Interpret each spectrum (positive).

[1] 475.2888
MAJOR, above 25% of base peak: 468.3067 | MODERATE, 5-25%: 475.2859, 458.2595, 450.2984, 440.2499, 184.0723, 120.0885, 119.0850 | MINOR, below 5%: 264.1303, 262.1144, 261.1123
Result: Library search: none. No confident formula. Neutral losses: H2O + NH3 to 440.2499. Low-mass fragments fit 119.0850 C9H11+. RT = 1.1 min

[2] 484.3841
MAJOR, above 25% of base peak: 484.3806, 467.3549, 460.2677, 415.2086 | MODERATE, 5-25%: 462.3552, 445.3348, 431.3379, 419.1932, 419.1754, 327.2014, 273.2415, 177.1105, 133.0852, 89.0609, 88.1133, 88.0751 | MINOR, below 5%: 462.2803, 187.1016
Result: Ion formula probably C24H54NO8+. A better scan would help confirm this. RT = 1.1 min

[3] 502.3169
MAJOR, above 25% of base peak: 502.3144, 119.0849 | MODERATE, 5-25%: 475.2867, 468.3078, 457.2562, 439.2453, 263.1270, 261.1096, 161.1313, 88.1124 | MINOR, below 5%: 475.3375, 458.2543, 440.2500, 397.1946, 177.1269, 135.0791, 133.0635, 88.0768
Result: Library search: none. Ranked ion formulas (unconfirmed): C29H44NO6+ 0.84; C22H49NO9P+ 0.14. Top candidate: [M+H]+ of C29H43NO6. Under C29H44NO6+: assigned ions: 458.2543 C26H36NO6+, 457.2562 C27H37O6+, 439.2453 C27H35O5+, 263.1270 C15H19O4+, 261.1096 C15H17O4+, 177.1269 C12H17O+, 161.1313 C12H17+, 135.0791 C9H11O+, 133.0635 C9H9O+, 119.0849 C9H11+, 88.1124 C5H14N+. Neutral losses: C2H7N to 457.2562. RT = 1.1 min

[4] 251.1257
MAJOR, above 25% of base peak: 149.0227 [C8H5O3+], 133.0643 [C9H9O+] | MODERATE, 5-25%: 251.1272 [precursor], 121.0267 | MINOR, below 5%: 177.0550 [C10H9O3+ (C4H10O lost)]
Result: Likely formula C14H18O4 ([M+H]+, ion C14H19O4+). Likely class: Benzene and substituted derivatives. Confidence 0.80. RT = 0.9 min

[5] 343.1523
MAJOR, above 25% of base peak: 299.2582, 163.0752 [C10H11O2+] | MODERATE, 5-25%: 263.2392, 227.0457, 105.0334 [C7H5O+] | MINOR, below 5%: 287.0673, 281.2409, 234.0692, 233.0568
Result: Ion formula probably C20H23O5+. Likely class: Benzene and substituted derivatives. A better scan would help confirm this. Confidence 0.72. RT = 1.0 min.
Candidates for C20H22O5 [M+H]+, with the chance of each: 17% Di(propylene glycol) dibenzoate, CC(COCC(C)OC(=O)c1ccccc1)OC(=O)c1ccccc1; 5% 3-(3-benzoyloxypropoxy)propyl benzoate, O=C(OCCCOCCCOC(=O)c1ccccc1)c1ccccc1; 5% 2-(2-benzoyloxypropoxy)propyl benzoate, CC(COC(=O)c1ccccc1)OCC(C)OC(=O)c1ccccc1; 3% 2-(1-benzoyloxypropan-2-yloxy)propyl benzoate, CC(COC(=O)c1ccccc1)OC(C)COC(=O)c1ccccc1; 70% something else

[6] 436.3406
MAJOR, above 25% of base peak: 436.3422 [precursor], 423.1577, 419.3141 [C26H43O4+ (NH3 lost)], 401.3050 [C26H41O3+ (H2O + NH3 lost)], 383.2927 [C26H39O2+ (2 H2O + NH3 lost)] | MODERATE, 5-25%: 423.3288, 406.1615, 373.3139, 365.2837 [C26H37O+ (H9NO3 lost)], 359.2910 [C24H39O2+ (C2H7NO2 lost)], 350.1003, 341.2847 [C24H37O+ (C2H9NO3 lost)], 257.1899, 223.1679 [C14H23O2+], 205.1569 [C14H21O+] | MINOR, below 5%: 301.2505 [C21H33O+], 285.1859, 135.1178 [C10H15+]
Result: The ion is C26H46NO4+. A better scan would help confirm this. Confidence 0.92. RT = 1.0 min

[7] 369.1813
MAJOR, above 25% of base peak: 369.1819 [precursor], 313.1194 [C17H17N2O4+ (C4H8 lost)] | MODERATE, 5-25%: 257.0567 [C13H9N2O4+], 175.0143, 83.0497 [C5H7O+]
Result: Ion formula probably C21H25N2O4+. Confidence 0.73. RT = 0.8 min

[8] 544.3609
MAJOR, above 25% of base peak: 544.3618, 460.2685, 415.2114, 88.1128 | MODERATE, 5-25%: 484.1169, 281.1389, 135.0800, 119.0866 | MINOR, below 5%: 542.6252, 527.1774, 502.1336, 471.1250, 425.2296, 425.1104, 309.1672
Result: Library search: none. Ranked ion formulas (unconfirmed): C25H55NO9P+ 0.22; C32H50NO6+ 0.20. Low-mass fragments fit 88.1128 C5H14N+. RT = 1.0 min

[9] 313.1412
MAJOR, above 25% of base peak: 149.0223 [C8H5O3+], 91.0548 [C7H7+] | MODERATE, 5-25%: 313.1448 [precursor], 268.1887, 263.2384, 263.1295, 239.0651, 215.1416 [C15H19O+ (C4H2O3 lost)], 205.0850 [C12H13O3+], 168.0793, 161.0252, 133.0691, 57.0746 | MINOR, below 5%: 272.9653, 182.0999, 179.0750, 167.0662, 131.0846
Result: Tentatively Benzyl butyl phthalate, CCCCOC(=O)c1ccccc1C(=O)OCc1ccccc1 or a related isomer (C19H20O4, [M+H]+). A better scan would help confirm this. Confidence 0.61. RT = 1.1 min.
Candidates for C19H20O4 [M+H]+, with the chance of each: 42% Benzyl butyl phthalate, CCCCOC(=O)c1ccccc1C(=O)OCc1ccccc1; 58% something else

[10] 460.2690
MAJOR, above 25% of base peak: 460.2692 [precursor], 415.2113 [C24H31O6+ (C2H7N lost)], 119.0856 [C9H11+] | MODERATE, 5-25%: 281.1384 [C15H21O5+], 135.0801 [C9H11O+] | MINOR, below 5%: 457.2585, 425.2330 [C26H33O5+ (H2O + NH3 lost)], 309.1713, 133.0648 [C9H9O+]
Result: Ion formula probably C26H38NO6+. Confidence 0.59. RT = 1.0 min

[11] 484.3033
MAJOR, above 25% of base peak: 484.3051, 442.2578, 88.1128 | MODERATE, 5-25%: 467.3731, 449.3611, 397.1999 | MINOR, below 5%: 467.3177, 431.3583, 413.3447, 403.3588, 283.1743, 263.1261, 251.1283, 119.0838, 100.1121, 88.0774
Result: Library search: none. Ranked ion formulas (unconfirmed): C22H47NO8P+ 0.33; C29H42NO5+ 0.12. Neutral losses: C3H6 to 442.2578. Low-mass fragments fit 88.1128 C5H14N+. RT = 0.9 min

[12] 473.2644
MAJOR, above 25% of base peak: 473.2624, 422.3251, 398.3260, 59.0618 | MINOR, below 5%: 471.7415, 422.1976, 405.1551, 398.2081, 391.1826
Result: Ion formula probably C22H43NaO7P+. This ion alone may not settle the call. Some main peaks are unassigned, so the spectrum may be mixed. RT = 1.1 min

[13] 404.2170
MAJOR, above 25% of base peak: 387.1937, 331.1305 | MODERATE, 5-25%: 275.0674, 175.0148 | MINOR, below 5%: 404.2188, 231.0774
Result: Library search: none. Ranked ion formulas (unconfirmed): C21H30N3O5+ 0.75. Under C21H30N3O5+: fragment formulas: 387.1937 C21H27N2O5+, 331.1305 C17H19N2O5+, 275.0674 C13H11N2O5+. RT = 0.8 min

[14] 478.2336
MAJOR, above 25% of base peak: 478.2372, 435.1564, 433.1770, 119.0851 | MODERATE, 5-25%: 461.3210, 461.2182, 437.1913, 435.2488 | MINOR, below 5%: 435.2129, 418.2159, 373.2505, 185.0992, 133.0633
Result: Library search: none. No confident formula. Neutral losses: C2H7N to 433.1770. Low-mass fragments fit 119.0851 C9H11+. RT = 1.0 min

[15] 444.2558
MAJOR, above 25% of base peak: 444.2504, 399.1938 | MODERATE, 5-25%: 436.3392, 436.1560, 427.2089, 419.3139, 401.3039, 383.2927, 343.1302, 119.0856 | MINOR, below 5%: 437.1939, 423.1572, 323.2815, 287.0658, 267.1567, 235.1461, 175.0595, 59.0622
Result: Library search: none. No confident formula. Low-mass fragments fit 119.0856 C9H11+. RT = 1.0 min

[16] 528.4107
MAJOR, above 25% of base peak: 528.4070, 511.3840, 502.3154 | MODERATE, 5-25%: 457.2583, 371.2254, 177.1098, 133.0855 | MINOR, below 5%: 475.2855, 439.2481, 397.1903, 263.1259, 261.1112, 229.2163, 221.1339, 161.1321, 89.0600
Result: Ion formula probably C26H58NO9+. A better scan would help confirm this. RT = 1.1 min

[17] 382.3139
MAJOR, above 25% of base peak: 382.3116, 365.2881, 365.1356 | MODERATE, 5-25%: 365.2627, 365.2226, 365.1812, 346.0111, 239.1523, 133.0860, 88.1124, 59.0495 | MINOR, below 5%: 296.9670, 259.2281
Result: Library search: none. No confident formula. Neutral losses: NH3 to 365.2881. Low-mass fragments fit 88.1124 C5H14N+, 59.0495 C3H7O+. RT = 1.0 min

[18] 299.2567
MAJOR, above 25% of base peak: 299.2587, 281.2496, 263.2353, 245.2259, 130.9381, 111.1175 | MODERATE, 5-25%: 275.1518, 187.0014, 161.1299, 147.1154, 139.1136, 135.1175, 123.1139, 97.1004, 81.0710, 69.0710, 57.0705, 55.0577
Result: The ion is C18H35O3+. RT = 1.0 min

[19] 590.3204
MAJOR, above 25% of base peak: 590.3203 [precursor], 531.2472 [C27H41NaO7P+ (C3H9N lost)], 184.0728 | MODERATE, 5-25%: 544.3389 | MINOR, below 5%: 526.3293, 407.2534, 385.2726, 146.9807 [C2H5NaO4P+], 124.9994, 104.1075 [C5H14NO+]
Result: Probably LPC 22:6, C30H50NO7P, as [M+Na]+. Confidence 0.73. RT = 1.2 min

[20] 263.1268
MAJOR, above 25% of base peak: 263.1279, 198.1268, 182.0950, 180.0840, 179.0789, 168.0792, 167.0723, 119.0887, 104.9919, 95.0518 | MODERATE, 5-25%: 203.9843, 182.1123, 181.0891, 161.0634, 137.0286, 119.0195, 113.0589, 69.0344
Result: Ion formula probably C15H19O4+. This spectrum alone may not be enough to confirm it. RT = 1.1 min

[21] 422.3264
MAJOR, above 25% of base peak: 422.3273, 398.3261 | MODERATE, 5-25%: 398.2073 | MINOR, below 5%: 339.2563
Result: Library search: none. Ranked ion formulas (unconfirmed): C25H44NO4+ 0.61. RT = 1.1 min

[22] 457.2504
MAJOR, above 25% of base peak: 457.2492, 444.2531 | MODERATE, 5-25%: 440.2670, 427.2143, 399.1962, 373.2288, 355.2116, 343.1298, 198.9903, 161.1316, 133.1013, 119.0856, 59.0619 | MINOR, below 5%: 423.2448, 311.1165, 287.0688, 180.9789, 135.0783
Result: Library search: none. No confident formula. Low-mass fragments fit 133.1013 C10H13+, 119.0856 C9H11+. RT = 1.0 min

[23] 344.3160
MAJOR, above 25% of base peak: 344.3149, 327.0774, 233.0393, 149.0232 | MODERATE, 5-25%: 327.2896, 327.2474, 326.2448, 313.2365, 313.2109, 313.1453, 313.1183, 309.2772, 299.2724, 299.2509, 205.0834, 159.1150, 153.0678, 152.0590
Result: Ion formula probably C20H42NO3+. Some main peaks are unassigned, so the spectrum may be mixed. RT = 1.1 min

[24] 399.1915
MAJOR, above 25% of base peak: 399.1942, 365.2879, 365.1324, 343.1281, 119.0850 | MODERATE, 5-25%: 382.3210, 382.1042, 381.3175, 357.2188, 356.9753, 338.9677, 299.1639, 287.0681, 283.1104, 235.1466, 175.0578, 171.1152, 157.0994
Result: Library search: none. No confident formula. Neutral losses: C4H8 to 343.1281. Low-mass fragments fit 119.0850 C9H11+. RT = 1.0 min

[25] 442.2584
MAJOR, above 25% of base peak: 442.2550 [precursor], 397.1990 [C24H29O5+ (C2H7N lost)], 263.1263 [C15H19O4+] | MODERATE, 5-25%: 207.1002 [C12H15O3+], 135.0800 [C9H11O+], 133.0658, 119.0848 [C9H11+] | MINOR, below 5%: 427.2372
Result: Ion formula probably C26H36NO5+. Confidence 0.56. RT = 1.1 min

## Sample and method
Species: Mus musculus
Material: plasma
Treatment: maternal Western high-fat diet, no BPA
Time: 10 months
Data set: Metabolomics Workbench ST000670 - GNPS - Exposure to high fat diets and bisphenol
